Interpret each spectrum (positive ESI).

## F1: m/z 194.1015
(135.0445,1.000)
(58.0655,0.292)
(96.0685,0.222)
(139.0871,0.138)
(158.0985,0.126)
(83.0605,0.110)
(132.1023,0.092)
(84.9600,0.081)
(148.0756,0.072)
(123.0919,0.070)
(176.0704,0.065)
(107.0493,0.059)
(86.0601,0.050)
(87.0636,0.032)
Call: Fragments with one fitting formula: 132.1023 C6H14NO2+, 86.0601 C4H8NO+, 83.0605 C4H7N2+, 58.0655 C3H8N+. Eluted at 9.0 min.

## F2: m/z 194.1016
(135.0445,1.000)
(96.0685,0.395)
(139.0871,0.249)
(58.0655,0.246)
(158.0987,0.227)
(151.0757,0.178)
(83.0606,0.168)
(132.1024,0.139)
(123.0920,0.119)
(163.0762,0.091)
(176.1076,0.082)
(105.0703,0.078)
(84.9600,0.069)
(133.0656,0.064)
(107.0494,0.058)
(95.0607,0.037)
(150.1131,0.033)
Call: Fragments with one fitting formula: 132.1024 C6H14NO2+, 105.0703 C8H9+, 83.0606 C4H7N2+, 58.0655 C3H8N+. Eluted at 10.3 min.

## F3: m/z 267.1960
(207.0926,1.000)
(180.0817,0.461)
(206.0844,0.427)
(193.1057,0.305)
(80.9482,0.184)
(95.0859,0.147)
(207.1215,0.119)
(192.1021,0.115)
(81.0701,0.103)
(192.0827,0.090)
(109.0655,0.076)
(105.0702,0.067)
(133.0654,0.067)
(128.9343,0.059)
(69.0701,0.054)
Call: Ion formula probably C16H27O3+. This spectrum alone may not be enough to confirm it. Much of the strong signal is not assigned to this ion. Eluted at 13.4 min.

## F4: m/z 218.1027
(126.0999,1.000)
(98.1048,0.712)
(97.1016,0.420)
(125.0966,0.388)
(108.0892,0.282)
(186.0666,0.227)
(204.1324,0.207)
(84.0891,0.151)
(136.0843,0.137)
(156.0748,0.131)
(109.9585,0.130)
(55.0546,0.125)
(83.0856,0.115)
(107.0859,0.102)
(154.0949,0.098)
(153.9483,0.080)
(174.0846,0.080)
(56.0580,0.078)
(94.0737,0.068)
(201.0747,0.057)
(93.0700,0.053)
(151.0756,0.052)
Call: Fragments with one fitting formula: 83.0856 C6H11+, 55.0546 C4H7+. Eluted at 12.0 min.

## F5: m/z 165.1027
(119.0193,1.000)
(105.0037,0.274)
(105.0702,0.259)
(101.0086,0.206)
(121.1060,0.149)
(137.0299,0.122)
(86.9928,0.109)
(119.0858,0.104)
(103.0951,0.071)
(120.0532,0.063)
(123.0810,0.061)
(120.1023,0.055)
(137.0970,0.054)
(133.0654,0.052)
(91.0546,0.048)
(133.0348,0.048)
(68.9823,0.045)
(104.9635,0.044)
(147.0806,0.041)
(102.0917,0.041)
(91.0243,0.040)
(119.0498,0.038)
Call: The ion is C9H13N2O+. A better scan would help confirm this. Much of the strong signal is not assigned to this ion. Eluted at 12.5 min.

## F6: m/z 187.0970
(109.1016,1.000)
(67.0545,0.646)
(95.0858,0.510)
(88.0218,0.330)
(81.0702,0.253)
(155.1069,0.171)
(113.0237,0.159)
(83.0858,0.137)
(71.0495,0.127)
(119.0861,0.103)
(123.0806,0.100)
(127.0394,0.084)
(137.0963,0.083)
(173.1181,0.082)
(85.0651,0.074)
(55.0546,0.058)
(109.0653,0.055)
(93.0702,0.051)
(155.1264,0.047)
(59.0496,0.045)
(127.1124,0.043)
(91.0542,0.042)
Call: Likely formula C9H14O4 ([M+H]+, ion C9H15O4+). Confidence 0.88. Eluted at 15.0 min.
Fragment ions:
  m/z 55.0546 C4H7+ loss of C5H8O4
  m/z 59.0496 C3H7O+ loss of C6H8O3
  m/z 67.0545 C5H7+ loss of C4H8O4
  m/z 71.0495 C4H7O+ loss of C5H8O3
  m/z 81.0702 C6H9+ loss of C3H6O4
  m/z 83.0858 C6H11+ loss of C3H4O4
  m/z 85.0651 C5H9O+ loss of C4H6O3
  m/z 91.0542 C7H7+ loss of C2H8O4
  m/z 93.0702 C7H9+ loss of C2H6O4
  m/z 95.0858 C7H11+ loss of C2H4O4
  m/z 109.0653 C7H9O+ loss of C2H6O3
  m/z 109.1016 C8H13+ loss of CH2O4
  m/z 113.0237 C5H5O3+ loss of C4H10O
  m/z 123.0806 C8H11O+ loss of CH2O2 + H2O
  m/z 127.0394 C6H7O3+ loss of C3H8O

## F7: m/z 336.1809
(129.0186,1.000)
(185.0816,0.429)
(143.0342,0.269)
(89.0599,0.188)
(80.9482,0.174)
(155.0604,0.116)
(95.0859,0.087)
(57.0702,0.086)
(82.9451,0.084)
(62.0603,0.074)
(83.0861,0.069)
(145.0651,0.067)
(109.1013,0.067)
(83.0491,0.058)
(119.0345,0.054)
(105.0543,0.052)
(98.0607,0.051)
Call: Ranked ion formulas (unconfirmed): C18H26NO5+, score 0.57. Under C18H26NO5+: fragments: 185.0816 C9H13O4+, 145.0651 C10H9O+, 143.0342 C6H7O4+, 129.0186 C5H5O4+, 119.0345 C4H7O4+, 109.1013 C8H13+, 105.0543 C4H9O3+, 98.0607 C5H8NO+, 95.0859 C7H11+, 83.0861 C6H11+, 83.0491 C5H7O+, 62.0603 C2H8NO+, 57.0702 C4H9+. Eluted at 16.3 min.

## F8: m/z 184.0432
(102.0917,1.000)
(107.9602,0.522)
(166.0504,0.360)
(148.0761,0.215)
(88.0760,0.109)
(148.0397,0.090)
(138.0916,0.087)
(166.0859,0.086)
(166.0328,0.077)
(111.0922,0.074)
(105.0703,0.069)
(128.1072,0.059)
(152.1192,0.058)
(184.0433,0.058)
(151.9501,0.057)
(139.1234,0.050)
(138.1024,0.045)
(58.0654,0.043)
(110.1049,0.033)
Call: Fragments with one fitting formula: 105.0703 C8H9+. Eluted at 9.4 min.

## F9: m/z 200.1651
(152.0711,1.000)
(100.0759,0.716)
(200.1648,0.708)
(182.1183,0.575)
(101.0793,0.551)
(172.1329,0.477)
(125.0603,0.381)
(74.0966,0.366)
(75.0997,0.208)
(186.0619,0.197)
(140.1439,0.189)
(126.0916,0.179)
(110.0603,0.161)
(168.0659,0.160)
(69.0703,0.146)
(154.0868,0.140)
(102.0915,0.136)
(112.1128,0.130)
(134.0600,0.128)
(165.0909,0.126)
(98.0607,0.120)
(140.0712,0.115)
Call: Ion formula probably C11H22NO2+. Eluted at 8.8 min.

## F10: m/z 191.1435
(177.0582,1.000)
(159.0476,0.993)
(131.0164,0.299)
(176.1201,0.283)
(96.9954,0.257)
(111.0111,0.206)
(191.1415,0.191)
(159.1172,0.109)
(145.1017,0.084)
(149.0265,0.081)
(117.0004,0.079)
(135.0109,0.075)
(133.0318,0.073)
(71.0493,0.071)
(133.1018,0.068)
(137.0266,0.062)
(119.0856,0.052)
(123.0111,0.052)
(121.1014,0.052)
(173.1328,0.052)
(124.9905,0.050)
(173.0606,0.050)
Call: Ion formula probably C13H19O+. Much of the strong signal is not assigned to this ion. Eluted at 12.7 min.

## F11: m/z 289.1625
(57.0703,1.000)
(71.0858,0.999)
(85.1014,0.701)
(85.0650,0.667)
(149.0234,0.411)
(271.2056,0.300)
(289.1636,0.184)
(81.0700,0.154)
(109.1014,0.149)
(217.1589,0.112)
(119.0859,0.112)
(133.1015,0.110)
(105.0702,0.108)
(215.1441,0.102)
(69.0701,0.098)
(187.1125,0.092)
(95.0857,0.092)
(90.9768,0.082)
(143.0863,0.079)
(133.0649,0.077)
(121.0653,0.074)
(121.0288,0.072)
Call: Fragments with one fitting formula: 143.0863 C11H11+, 133.1015 C10H13+, 133.0649 C9H9O+, 121.0653 C8H9O+, 119.0859 C9H11+, 109.1014 C8H13+, 105.0702 C8H9+, 95.0857 C7H11+, 85.1014 C6H13+, 85.0650 C5H9O+, 81.0700 C6H9+, 71.0858 C5H11+, 69.0701 C5H9+, 57.0703 C4H9+. Eluted at 17.9 min.

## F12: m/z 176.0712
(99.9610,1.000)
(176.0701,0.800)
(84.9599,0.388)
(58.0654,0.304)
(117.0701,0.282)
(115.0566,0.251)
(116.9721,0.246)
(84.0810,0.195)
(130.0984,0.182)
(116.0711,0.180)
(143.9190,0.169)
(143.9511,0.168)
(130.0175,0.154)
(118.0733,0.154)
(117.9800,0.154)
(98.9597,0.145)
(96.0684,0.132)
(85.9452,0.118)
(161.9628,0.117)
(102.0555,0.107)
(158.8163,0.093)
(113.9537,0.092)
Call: Ion formula probably C10H10NO2+. A better scan would help confirm this. Eluted at 10.5 min.

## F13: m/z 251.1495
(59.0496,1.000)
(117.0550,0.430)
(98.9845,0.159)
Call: Likely formula C11H22O6 ([M+H]+, ion C11H23O6+). Confidence 0.84. Eluted at 8.7 min.
Fragment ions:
  m/z 59.0496 C3H7O+ loss of C8H16O5
  m/z 117.0550 C5H9O3+ loss of C6H14O3

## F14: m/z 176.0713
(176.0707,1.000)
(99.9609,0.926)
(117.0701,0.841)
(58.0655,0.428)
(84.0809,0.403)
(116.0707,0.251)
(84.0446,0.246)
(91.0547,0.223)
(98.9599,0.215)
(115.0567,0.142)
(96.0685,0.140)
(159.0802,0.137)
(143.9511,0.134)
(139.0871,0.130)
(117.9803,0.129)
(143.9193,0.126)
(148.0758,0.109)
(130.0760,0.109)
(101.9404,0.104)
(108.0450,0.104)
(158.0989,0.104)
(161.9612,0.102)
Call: The ion is C10H10NO2+. Eluted at 12.6 min.

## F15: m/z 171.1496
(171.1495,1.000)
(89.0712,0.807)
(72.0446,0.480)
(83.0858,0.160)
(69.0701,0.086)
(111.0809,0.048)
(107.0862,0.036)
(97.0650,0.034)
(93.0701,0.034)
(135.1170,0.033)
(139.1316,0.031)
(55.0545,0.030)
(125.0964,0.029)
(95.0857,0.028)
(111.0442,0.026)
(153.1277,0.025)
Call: Tentatively 3-Cyclohexyl-1,1-dimethylurea, CN(C)C(=O)NC1CCCCC1 (C9H18N2O, [M+H]+). Confidence 0.64. Eluted at 12.7 min.
Ranked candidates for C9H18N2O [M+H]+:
  3-Cyclohexyl-1,1-dimethylurea, CN(C)C(=O)NC1CCCCC1 0.64
  other 0.36
Fragment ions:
  m/z 69.0701 C5H9+ loss of C4H10N2O
  m/z 72.0446 C3H6NO+ loss of C6H13N
  m/z 83.0858 C6H11+ loss of C3H8N2O
  m/z 89.0712 C3H9N2O+ loss of C6H10
  m/z 93.0701 C7H9+ loss of C2H10N2O
  m/z 97.0650 C6H9O+ loss of C3H10N2
  m/z 107.0862 C8H11+ loss of CH8N2O
  m/z 111.0809 C7H11O+ loss of C2H8N2
  m/z 171.1495 precursor

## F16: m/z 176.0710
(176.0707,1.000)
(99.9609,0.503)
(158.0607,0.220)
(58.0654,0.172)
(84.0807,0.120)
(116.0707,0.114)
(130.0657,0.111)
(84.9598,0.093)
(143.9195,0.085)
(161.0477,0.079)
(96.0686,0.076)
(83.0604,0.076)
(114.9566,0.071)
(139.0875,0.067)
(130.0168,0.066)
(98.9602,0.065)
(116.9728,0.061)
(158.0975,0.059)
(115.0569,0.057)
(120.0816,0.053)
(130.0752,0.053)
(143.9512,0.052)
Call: Ion formula probably C10H10NO2+. This spectrum alone may not be enough to confirm it. Eluted at 11.8 min.

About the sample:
Instrument: Q Exactive
Study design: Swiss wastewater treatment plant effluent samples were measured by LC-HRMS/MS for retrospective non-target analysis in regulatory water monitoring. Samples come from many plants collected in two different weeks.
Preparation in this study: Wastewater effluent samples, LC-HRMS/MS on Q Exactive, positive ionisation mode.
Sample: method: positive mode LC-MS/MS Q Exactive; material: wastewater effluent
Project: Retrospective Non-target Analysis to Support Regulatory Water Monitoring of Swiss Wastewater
